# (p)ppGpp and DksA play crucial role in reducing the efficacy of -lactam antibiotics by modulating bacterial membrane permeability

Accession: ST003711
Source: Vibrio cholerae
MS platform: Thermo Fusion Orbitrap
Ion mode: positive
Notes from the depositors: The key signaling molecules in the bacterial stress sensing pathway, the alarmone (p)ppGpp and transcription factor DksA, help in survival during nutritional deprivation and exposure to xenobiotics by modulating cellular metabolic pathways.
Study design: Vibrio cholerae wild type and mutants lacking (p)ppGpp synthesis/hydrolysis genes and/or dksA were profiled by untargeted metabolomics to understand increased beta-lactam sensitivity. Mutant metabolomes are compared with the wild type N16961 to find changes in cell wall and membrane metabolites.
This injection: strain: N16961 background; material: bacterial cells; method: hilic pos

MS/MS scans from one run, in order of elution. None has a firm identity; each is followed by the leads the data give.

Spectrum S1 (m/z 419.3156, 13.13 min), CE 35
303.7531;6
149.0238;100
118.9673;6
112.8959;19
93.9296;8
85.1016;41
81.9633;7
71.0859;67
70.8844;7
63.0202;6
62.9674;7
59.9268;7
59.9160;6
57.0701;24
Candidate ion formulas, none certain: C26H43O4+ (51% of fragment height). Top candidate: [M+H]+ of C26H42O4. If C26H43O4+: fragment formulas: 149.0238 C8H5O3+, 85.1016 C6H13+, 71.0859 C5H11+, 57.0701 C4H9+. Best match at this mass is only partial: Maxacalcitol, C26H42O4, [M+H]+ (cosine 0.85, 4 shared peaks).

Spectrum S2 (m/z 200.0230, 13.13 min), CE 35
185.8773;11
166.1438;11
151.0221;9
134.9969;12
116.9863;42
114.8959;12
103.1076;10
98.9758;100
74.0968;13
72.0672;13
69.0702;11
Reads as inorganic or metal-containing ion. A better scan would help confirm this.

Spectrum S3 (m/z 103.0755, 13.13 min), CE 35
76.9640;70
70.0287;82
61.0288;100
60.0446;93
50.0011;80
Ion C5H11O2+, likely [M+H]+ of C5H10O2; structure open. Much of the strong signal is not assigned to this ion.

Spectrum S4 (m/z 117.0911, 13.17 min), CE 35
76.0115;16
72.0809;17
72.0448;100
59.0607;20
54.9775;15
Ion C6H13O2+, likely [M+H]+ of C6H12O2; structure open. Much of the strong signal is not assigned to this ion.

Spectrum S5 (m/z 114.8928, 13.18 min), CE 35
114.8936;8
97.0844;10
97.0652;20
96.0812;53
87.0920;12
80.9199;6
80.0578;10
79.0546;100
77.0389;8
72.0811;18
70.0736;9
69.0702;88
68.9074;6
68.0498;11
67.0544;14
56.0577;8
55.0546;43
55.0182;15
Unassigned. The spectrum may be mixed.

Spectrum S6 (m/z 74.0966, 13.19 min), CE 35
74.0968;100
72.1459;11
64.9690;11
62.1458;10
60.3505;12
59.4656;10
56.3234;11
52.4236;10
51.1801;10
The ion is C4H12N+. A better scan would help confirm this.

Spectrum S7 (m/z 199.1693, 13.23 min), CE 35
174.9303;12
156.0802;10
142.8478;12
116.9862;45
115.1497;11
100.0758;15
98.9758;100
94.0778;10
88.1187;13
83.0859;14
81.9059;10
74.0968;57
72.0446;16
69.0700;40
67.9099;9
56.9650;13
Ion C12H23O2+, likely [M+H]+ of C12H22O2; structure open. Much of the strong signal is not assigned to this ion. The spectrum may be mixed.

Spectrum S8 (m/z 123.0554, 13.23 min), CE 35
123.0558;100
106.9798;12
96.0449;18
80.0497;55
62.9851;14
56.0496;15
Tentatively Isonicotinamide, NC(=O)c1ccncc1 or a related isomer (C6H6N2O, [M+H]+).
Possible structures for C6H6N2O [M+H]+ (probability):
- Nicotinamide, NC(=O)c1cccnc1, p=30%
- Isonicotinamide, NC(=O)c1ccncc1, p=30%
- 5H-imidazo[2,1-b][1,3]oxazine, C1=COc2nccn2C1, p=7%
- not listed, p=33%
Fragment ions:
- 123.0558: C6H7N2O+ precursor
- 96.0449: C5H6NO+
- 80.0497: C5H6N+
- 56.0496: C3H6N+

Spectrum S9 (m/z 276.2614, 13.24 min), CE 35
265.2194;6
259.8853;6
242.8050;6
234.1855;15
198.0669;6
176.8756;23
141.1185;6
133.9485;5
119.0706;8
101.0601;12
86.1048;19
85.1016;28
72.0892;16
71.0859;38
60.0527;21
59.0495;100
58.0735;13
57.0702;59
Ion C16H35O3+, likely [M+H]+ of C16H34O3; structure open. What was isolated is the M+1 isotope of that ion.

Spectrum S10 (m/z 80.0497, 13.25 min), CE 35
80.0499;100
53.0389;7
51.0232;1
The ion is C5H6N+. May be an in-source fragment.
Fragment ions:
- 80.0499: C5H6N+ precursor
- 53.0389: C4H5+
- 51.0232: C4H3+

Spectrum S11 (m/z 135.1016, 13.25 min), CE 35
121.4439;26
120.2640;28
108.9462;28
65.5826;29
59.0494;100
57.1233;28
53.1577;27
The ion is C6H15O3+. A better scan would help confirm this. Much of the strong signal is not assigned to this ion.

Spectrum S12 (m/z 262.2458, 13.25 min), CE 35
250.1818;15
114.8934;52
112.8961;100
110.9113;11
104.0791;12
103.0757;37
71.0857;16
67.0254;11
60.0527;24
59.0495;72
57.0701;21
The ion is C15H33O3+. What was isolated is the M+1 isotope of that ion.

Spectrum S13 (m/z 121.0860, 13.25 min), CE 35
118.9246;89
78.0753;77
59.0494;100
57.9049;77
Ion C5H13O3+, likely [M+H]+ of C5H12O3; structure open. Much of the strong signal is not assigned to this ion.

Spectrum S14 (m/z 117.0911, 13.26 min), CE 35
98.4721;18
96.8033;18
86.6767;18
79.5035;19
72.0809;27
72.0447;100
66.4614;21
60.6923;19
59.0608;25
Ion C6H13O2+, likely [M+H]+ of C6H12O2; structure open. Much of the strong signal is not assigned to this ion.

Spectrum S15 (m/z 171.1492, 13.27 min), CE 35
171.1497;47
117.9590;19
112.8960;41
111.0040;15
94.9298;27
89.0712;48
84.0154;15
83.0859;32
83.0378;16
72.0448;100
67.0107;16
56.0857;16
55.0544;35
Ion C9H19N2O+, likely [M+H]+ of C9H18N2O; structure open. A better scan would help confirm this.
Possible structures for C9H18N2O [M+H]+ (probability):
- 3-Cyclohexyl-1,1-dimethylurea, CN(C)C(=O)NC1CCCCC1, p=47%
- not listed, p=53%
Fragment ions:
- 171.1497: C9H19N2O+ precursor
- 89.0712: C3H9N2O+
- 83.0859: C6H11+
- 72.0448: C3H6NO+
- 55.0544: C4H7+

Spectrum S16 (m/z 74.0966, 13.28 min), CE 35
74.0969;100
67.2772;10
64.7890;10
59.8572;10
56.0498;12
The ion is C4H12N+. A better scan would help confirm this.

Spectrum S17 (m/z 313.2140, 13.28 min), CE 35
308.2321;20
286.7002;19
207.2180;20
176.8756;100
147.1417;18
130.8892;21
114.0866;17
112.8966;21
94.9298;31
The ion is C16H34KO3+. This ion alone may not settle the call. Much of the strong signal is not assigned to this ion.

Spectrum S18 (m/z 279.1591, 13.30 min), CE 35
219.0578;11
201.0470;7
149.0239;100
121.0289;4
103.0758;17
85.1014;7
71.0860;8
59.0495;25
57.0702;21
Ion C16H23O4+, likely [M+H]+ of C16H22O4; structure open. The spectrum may be mixed.
Possible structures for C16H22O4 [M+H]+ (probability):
- Dibutyl phthalate, CCCCOC(=O)c1ccccc1C(=O)OCCCC, p=30%
- Octyl hydrogen phthalate, CCCCCCCCOC(=O)c1ccccc1C(=O)O, p=8%
- Diisobutyl phthalate, CC(C)COC(=O)c1ccccc1C(=O)OCC(C)C, p=6%
- not listed, p=56%
Fragment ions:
- 149.0239: C8H5O3+
- 121.0289: C7H5O2+
- 103.0758: C5H11O2+
- 85.1014: C6H13+
- 71.0860: C5H11+
- 59.0495: C3H7O+
- 57.0702: C4H9+

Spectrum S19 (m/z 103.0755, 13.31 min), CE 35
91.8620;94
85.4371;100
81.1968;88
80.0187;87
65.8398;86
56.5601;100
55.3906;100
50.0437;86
Ion C5H11O2+, likely [M+H]+ of C5H10O2; structure open. Much of the strong signal is not assigned to this ion.

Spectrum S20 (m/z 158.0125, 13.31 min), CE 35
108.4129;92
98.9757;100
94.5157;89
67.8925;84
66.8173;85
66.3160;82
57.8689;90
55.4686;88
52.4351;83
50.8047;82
Reads as inorganic or metal-containing ion. A better scan would help confirm this.

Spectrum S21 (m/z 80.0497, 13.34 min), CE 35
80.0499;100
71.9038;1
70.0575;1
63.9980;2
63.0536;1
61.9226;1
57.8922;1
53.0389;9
The ion is C5H6N+. A better scan would help confirm this.
Fragment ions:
- 80.0499: C5H6N+ precursor
- 53.0389: C4H5+

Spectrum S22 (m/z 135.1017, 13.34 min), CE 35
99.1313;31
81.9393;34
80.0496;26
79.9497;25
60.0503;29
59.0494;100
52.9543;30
Ion C6H15O3+, likely [M+H]+ of C6H14O3; structure open. Much of the strong signal is not assigned to this ion.

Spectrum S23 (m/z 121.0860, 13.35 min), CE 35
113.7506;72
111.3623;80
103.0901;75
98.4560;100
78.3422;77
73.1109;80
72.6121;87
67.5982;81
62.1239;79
The ion is C5H13O3+. A better scan would help confirm this. Much of the strong signal is not assigned to this ion.

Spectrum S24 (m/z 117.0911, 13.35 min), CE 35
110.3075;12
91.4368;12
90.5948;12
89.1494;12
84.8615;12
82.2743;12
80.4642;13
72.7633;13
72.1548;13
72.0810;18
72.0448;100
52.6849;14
Ion C6H13O2+, likely [M+H]+ of C6H12O2; structure open. Much of the strong signal is not assigned to this ion.

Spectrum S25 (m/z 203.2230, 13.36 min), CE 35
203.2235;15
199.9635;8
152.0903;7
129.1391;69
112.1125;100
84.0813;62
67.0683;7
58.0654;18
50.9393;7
Spermine, NCCCNCCCCNCCCN; C10H26N4, [M+H]+. No standard was run. Class: Organonitrogen compounds.
Possible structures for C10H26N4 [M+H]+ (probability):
- Spermine, NCCCNCCCCNCCCN, p=91%
- not listed, p=9%
Fragment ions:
- 203.2235: C10H27N4+ precursor
- 129.1391: C7H17N2+
- 84.0813: C5H10N+
- 58.0654: C3H8N+
